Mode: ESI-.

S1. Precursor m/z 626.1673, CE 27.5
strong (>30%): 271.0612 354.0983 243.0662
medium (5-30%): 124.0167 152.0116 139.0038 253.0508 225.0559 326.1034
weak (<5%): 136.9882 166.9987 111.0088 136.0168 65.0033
Ranked ion formulas (unconfirmed): C34H28NO11- (score 0.69, explains 97%). The first would be C34H29NO11 as [M-H]-. Under C34H28NO11-: fragments: 354.0983 C19H16NO6-, 326.1034 C18H16NO5-, 271.0612 C15H11O5-, 253.0508 C15H9O4-, 243.0662 C14H11O4-, 225.0559 C14H9O3-. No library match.

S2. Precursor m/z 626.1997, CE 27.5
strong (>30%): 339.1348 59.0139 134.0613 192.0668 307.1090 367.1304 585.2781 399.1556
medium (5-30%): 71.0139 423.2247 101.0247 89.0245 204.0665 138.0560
By mass alone: 138.0560 C7H8NO2-, 101.0247 C4H5O3-, 89.0245 C3H5O3-, 71.0139 C3H3O2-, 59.0139 C2H3O2-. Often a marker: 89.0245 (lactate); isomers are possible. Ranked ion formulas (unconfirmed): C30H32N3O12- (score 0.22, explains 87%). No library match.

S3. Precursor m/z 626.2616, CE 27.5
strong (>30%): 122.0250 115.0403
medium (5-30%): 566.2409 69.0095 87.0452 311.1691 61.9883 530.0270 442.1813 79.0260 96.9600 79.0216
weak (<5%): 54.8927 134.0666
Neutral losses: C2H4O2 to 566.2409. By mass alone: 115.0403 C5H7O3-, 87.0452 C4H7O2-, 69.0095 C2HN2O-. Ranked ion formulas (unconfirmed): C34H36N5O7- (score 0.09, explains 73%). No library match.

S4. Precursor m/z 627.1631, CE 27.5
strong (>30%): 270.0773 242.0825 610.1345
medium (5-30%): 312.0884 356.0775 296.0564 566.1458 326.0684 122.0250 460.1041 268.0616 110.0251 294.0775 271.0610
By mass alone: 110.0251 C5H4NO2-. Ranked ion formulas (unconfirmed): C33H27N2O11- (score 0.31, explains 97%). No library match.

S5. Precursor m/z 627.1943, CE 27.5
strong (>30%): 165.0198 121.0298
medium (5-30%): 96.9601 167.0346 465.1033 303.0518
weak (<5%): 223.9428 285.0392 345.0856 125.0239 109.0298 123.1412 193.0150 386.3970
Ion formula probably C28H35O16-. Estimated probability 0.64.
Peak formulas, by exact mass: 121.0298 C7H5O2- | 165.0198 C8H5O4- | 167.0346 C8H7O4- | 303.0518 C15H11O7- | 465.1033 C21H21O12-

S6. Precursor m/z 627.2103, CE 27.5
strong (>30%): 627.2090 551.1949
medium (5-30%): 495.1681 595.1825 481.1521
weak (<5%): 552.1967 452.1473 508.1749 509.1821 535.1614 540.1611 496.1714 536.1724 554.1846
Neutral losses: C5H8O4 to 495.1681, C6H10O4 to 481.1521. Formula: undetermined. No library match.

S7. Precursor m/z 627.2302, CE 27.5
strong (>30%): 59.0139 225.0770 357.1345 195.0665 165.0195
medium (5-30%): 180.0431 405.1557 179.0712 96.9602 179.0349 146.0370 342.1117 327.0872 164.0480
[M+CH3COO]- of C27H36O13; a weak lead is COc1cc(C=CCO)ccc1OC(CO)C(O)c1cc(OC)c(OC2OC(CO)C(O)C(O)C2O)c(OC)c1 or something close to it. Estimated probability 0.52.
Structure candidates for C27H36O13 [M+CH3COO]-, most likely first: COc1cc(C=CCO)ccc1OC(CO)C(O)c1cc(OC)c(OC2OC(CO)C(O)C(O)C2O)c(OC)c1 (0.35) | COc1cc(C=CCO)ccc1OC(CO)C(OC1OC(CO)C(O)C(O)C1O)c1cc(OC)c(O)c(OC)c1 (0.10) | Citrusin B, COc1cc(C(O)C(CO)Oc2c(OC)cc(C=CCO)cc2OC)ccc1OC1OC(CO)C(O)C(O)C1O (0.07) | not listed (0.48)
Peak formulas, by exact mass: 59.0139 C2H3O2- | 146.0370 C9H6O2-• | 165.0195 C8H5O4- | 179.0349 C9H7O4- | 179.0712 C10H11O3- | 180.0431 C9H8O4-• | 195.0665 C10H11O4- | 225.0770 C11H13O5- | 327.0872 C18H15O6- | 357.1345 C20H21O6- | 405.1557 C21H25O8-

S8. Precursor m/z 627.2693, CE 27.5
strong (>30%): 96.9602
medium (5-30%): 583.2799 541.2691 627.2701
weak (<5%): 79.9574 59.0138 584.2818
Neutral losses: CO2 to 583.2799, C3H2O3 to 541.2691. Ranked ion formulas (unconfirmed): C27H47O14S- (score 0.13, explains 94%). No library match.

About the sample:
Source given for the study: Scutellaria barbata
Acquired on: Q Exactive
Data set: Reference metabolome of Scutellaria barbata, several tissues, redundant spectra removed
